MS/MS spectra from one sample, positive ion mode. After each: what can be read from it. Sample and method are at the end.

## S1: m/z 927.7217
55.054 Th / 29 C4H7+ | 57.070 Th / 42 C4H9+ | 69.069 Th / 36 C5H9+ | 71.085 Th / 39 C5H11+ | 81.068 Th / 22 | 85.100 Th / 28 C6H13+ | 95.084 Th / 33 | 109.098 Th / 26 | 133.102 Th / 19 C10H13+ | 335.217 Th / 100 C18H32NaO4+ | 336.218 Th / 28 | 629.466 Th / 33 C35H65O9+ | 671.471 Th / 22 | 672.482 Th / 24
ID: Ion formula probably C55H100NaO9+. Observed at 3.3 min.

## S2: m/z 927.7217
55.054 Th / 23 C4H7+ | 57.069 Th / 41 C4H9+ | 69.069 Th / 23 C5H9+ | 71.083 Th / 31 | 81.068 Th / 48 | 83.084 Th / 25 C6H11+ | 85.102 Th / 16 C6H13+ | 93.068 Th / 15 | 95.086 Th / 15 C7H11+ | 109.100 Th / 34 C8H13+ | 335.215 Th / 100 C18H32NaO4+ | 336.221 Th / 17 | 629.458 Th / 25 | 672.469 Th / 18
ID: Ion formula probably C55H100NaO9+. Observed at 3.3 min.

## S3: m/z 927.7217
55.051 Th / 19 | 57.068 Th / 44 C4H9+ | 67.053 Th / 28 C5H7+ | 71.085 Th / 39 C5H11+ | 81.068 Th / 23 | 85.099 Th / 20 | 93.067 Th / 16 | 95.085 Th / 31 C7H11+ | 109.100 Th / 24 | 335.216 Th / 100 C18H32NaO4+ | 336.215 Th / 21 | 375.245 Th / 13 | 671.485 Th / 20 C39H68NaO7+ | 927.719 Th / 11 C55H100NaO9+ precursor
ID: Ion formula probably C55H100NaO9+. Observed at 3.3 min.

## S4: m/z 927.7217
55.054 Th / 25 C4H7+ | 57.070 Th / 39 C4H9+ | 67.053 Th / 31 C5H7+ | 69.069 Th / 21 C5H9+ | 81.068 Th / 21 | 83.085 Th / 24 C6H11+ | 85.100 Th / 32 C6H13+ | 95.083 Th / 31 | 97.098 Th / 31 | 121.098 Th / 26 | 335.213 Th / 100 | 629.467 Th / 28 | 630.468 Th / 20 | 671.479 Th / 30 C39H68NaO7+
ID: Ion formula C55H100NaO9+; adduct and structure open. Class: Glycerolipids. A better scan would help confirm this. Confidence 0.95. Observed at 3.3 min.

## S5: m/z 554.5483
55.054 Th / 12 C4H7+ | 57.069 Th / 100 C4H9+ | 58.072 Th / 4 | 69.070 Th / 10 C5H9+ | 70.065 Th / 35 | 71.085 Th / 40 C5H11+ | 72.087 Th / 6 | 73.026 Th / 4 | 81.069 Th / 4 C6H9+ | 83.085 Th / 4 C6H11+ | 85.099 Th / 5 C6H13+ | 88.074 Th / 29 | 102.090 Th / 8 | 106.084 Th / 4
ID: Ion formula probably C35H72NO3+. Confidence 0.88. Observed at 3.3 min.

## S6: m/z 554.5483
55.053 Th / 10 C4H7+ | 57.069 Th / 100 C4H9+ | 58.073 Th / 5 | 67.054 Th / 7 C5H7+ | 69.069 Th / 6 C5H9+ | 70.064 Th / 32 | 71.085 Th / 26 C5H11+ | 73.027 Th / 4 C3H5O2+ | 81.069 Th / 7 C6H9+ | 85.101 Th / 4 C6H13+ | 88.075 Th / 23 | 95.084 Th / 5 C7H11+ | 102.089 Th / 7 | 106.084 Th / 9
ID: Ion formula probably C35H72NO3+. Confidence 0.88. Observed at 3.4 min.

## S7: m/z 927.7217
57.032 Th / 27 C3H5O+ | 57.069 Th / 94 C4H9+ | 67.053 Th / 90 | 69.068 Th / 79 C5H9+ | 71.084 Th / 31 | 81.069 Th / 83 | 91.054 Th / 32 C7H7+ | 95.084 Th / 60 | 109.099 Th / 47 | 121.100 Th / 33 C9H13+ | 335.214 Th / 100 | 336.223 Th / 36 | 629.477 Th / 27 | 672.480 Th / 35
ID: Ion formula probably C55H100NaO9+. Confidence 0.81. Observed at 3.4 min.

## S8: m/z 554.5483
55.054 Th / 10 C4H7+ | 56.058 Th / 4 | 57.070 Th / 100 C4H9+ | 58.063 Th / 3 | 59.081 Th / 3 | 67.054 Th / 5 C5H7+ | 69.068 Th / 11 C5H9+ | 70.064 Th / 52 | 71.084 Th / 25 C5H11+ | 81.070 Th / 4 | 85.101 Th / 6 C6H13+ | 88.075 Th / 40 | 89.078 Th / 4 | 95.086 Th / 5 C7H11+
ID: Ion formula probably C35H72NO3+. Confidence 0.88. Observed at 3.4 min.

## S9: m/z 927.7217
55.054 Th / 64 C4H7+ | 57.070 Th / 100 C4H9+ | 59.048 Th / 28 C3H7O+ | 67.054 Th / 31 C5H7+ | 69.070 Th / 28 C5H9+ | 71.083 Th / 56 | 81.070 Th / 30 C6H9+ | 83.083 Th / 23 | 95.083 Th / 48 | 121.099 Th / 35 | 321.236 Th / 23 C18H34NaO3+ | 335.212 Th / 95 | 336.218 Th / 42 | 671.489 Th / 23 C39H68NaO7+
ID: Ion formula probably C55H100NaO9+. Observed at 3.4 min.

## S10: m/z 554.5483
55.053 Th / 10 C4H7+ | 57.069 Th / 100 C4H9+ | 58.065 Th / 7 | 58.071 Th / 5 | 67.054 Th / 5 C5H7+ | 69.069 Th / 9 C5H9+ | 70.064 Th / 62 | 71.085 Th / 31 C5H11+ | 73.028 Th / 7 C3H5O2+ | 83.082 Th / 6 | 85.102 Th / 10 C6H13+ | 88.074 Th / 61 | 102.088 Th / 13 | 106.086 Th / 4
ID: Ion formula probably C35H72NO3+. Confidence 0.88. Observed at 3.4 min.

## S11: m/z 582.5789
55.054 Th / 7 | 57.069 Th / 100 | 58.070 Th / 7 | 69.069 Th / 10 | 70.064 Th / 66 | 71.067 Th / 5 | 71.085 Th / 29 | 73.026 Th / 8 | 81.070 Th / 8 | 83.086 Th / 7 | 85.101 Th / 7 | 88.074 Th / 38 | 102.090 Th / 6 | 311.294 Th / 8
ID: Ranked ion formulas (unconfirmed): C37H76NO3+ (80% of fragment height). Top candidate: [M+H]+ of C37H75NO3. Assuming C37H76NO3+: fragment formulas: 311.294 C20H39O2+, 102.090 C5H12NO+, 88.074 C4H10NO+, 85.101 C6H13+, 83.086 C6H11+, 81.070 C6H9+, 71.085 C5H11+, 70.064 C4H8N+, 69.069 C5H9+, 57.069 C4H9+, 55.054 C4H7+. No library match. Observed at 3.4 min.

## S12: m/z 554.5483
55.053 Th / 6 C4H7+ | 57.032 Th / 3 | 57.070 Th / 100 C4H9+ | 67.053 Th / 5 C5H7+ | 69.067 Th / 4 | 70.065 Th / 50 | 71.084 Th / 18 C5H11+ | 81.068 Th / 8 C6H9+ | 85.099 Th / 3 | 88.075 Th / 35 | 95.084 Th / 9 C7H11+ | 102.090 Th / 9 | 106.085 Th / 3 | 260.125 Th / 2
ID: Ion formula probably C35H72NO3+. Confidence 0.88. Observed at 3.5 min.

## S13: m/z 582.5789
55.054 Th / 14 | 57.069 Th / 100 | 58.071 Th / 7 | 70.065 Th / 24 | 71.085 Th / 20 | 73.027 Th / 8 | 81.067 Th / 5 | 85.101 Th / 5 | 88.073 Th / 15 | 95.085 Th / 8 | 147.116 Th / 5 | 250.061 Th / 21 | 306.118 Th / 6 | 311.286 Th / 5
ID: Ranked ion formulas (unconfirmed): C37H76NO3+ (66% of fragment height). Top candidate: [M+H]+ of C37H75NO3. Assuming C37H76NO3+: assigned ions: 147.116 C11H15+, 95.085 C7H11+, 85.101 C6H13+, 73.027 C3H5O2+, 71.085 C5H11+, 70.065 C4H8N+, 57.069 C4H9+, 55.054 C4H7+. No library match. Observed at 3.5 min.

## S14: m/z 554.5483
55.054 Th / 10 C4H7+ | 57.069 Th / 100 C4H9+ | 58.072 Th / 3 | 67.054 Th / 4 C5H7+ | 69.068 Th / 7 C5H9+ | 70.064 Th / 49 | 71.084 Th / 25 C5H11+ | 72.088 Th / 2 | 81.068 Th / 4 | 85.099 Th / 6 C6H13+ | 88.075 Th / 44 | 95.085 Th / 3 | 102.092 Th / 6 | 106.085 Th / 6
ID: Ion formula probably C35H72NO3+. Confidence 0.88. Observed at 3.5 min.

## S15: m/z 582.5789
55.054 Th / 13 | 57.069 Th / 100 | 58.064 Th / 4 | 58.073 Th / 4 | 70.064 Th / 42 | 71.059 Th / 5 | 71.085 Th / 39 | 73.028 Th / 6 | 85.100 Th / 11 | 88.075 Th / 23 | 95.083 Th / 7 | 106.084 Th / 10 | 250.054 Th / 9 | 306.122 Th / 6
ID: Ranked ion formulas (unconfirmed): C37H76NO3+ (69% of fragment height). Top candidate: [M+H]+ of C37H75NO3. Assuming C37H76NO3+: fragments: 88.075 C4H10NO+, 85.100 C6H13+, 73.028 C3H5O2+, 71.085 C5H11+, 70.064 C4H8N+, 58.064 C3H8N+, 57.069 C4H9+, 55.054 C4H7+. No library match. Observed at 3.5 min.

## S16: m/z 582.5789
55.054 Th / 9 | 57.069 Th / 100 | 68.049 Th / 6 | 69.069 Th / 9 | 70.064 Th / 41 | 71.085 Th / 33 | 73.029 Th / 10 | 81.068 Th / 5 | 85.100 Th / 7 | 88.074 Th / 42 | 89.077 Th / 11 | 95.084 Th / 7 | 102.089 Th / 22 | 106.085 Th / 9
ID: Ranked ion formulas (unconfirmed): C37H76NO3+ (78% of fragment height). Top candidate: [M+H]+ of C37H75NO3. Assuming C37H76NO3+: fragment formulas: 106.085 C4H12NO2+, 95.084 C7H11+, 88.074 C4H10NO+, 85.100 C6H13+, 81.068 C6H9+, 73.029 C3H5O2+, 71.085 C5H11+, 70.064 C4H8N+, 69.069 C5H9+, 68.049 C4H6N+, 57.069 C4H9+, 55.054 C4H7+. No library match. Observed at 3.5 min.

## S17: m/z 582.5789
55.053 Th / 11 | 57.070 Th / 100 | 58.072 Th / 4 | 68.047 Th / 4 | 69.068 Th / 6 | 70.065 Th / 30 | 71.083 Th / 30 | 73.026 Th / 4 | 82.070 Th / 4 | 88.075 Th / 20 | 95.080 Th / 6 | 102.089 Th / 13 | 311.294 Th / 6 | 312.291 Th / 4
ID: Ranked ion formulas (unconfirmed): C37H76NO3+ (59% of fragment height). Top candidate: [M+H]+ of C37H75NO3. Assuming C37H76NO3+: peaks explained: 312.291 C19H38NO2+, 311.294 C20H39O2+, 88.075 C4H10NO+, 70.065 C4H8N+, 69.068 C5H9+, 57.070 C4H9+, 55.053 C4H7+. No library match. Observed at 3.5 min.

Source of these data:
Organism or sample type: Antarctic bacteria
MS platform: Agilent QTOF
Medium: ISP2
Dataset: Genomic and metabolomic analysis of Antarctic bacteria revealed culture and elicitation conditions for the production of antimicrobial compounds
